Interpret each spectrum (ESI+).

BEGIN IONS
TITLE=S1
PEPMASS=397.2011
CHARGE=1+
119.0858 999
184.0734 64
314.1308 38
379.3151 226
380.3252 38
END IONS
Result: Tentative composition C24H29O5+. Observed at 6.6 min.
Peak formulas, by exact mass: 119.0858 C9H11+

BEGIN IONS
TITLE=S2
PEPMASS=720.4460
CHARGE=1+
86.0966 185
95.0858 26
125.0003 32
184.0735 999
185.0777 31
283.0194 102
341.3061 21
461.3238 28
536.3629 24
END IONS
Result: Likely the lipid PC 28:3;O3 (C36H66NO11P, [M+H]+). Observed at 7.1 min.
Peak formulas, by exact mass: 184.0735 C5H15NO4P+ | 86.0966 C5H12N+

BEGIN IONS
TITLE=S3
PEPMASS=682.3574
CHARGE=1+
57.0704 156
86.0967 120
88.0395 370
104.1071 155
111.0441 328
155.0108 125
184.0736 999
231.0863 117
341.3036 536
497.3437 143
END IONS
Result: Small ions: 111.0441 C6H7O2+, 104.1071 C5H14NO+, 88.0395 C3H6NO2+, 86.0967 C5H12N+, 57.0704 C4H9+. Commonly read as 104.1071 (choline), though other structures fit. Formula: undetermined. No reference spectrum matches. Observed at 6.9 min.

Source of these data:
Sample origin: Mus musculus
Instrument: Q Exactive
Preparation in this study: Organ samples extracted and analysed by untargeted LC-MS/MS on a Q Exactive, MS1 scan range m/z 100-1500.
Sex: female
Material: heart
Dataset: ABX 3D Mouse Plates 22-28
Tags: 3DMouse
Accession: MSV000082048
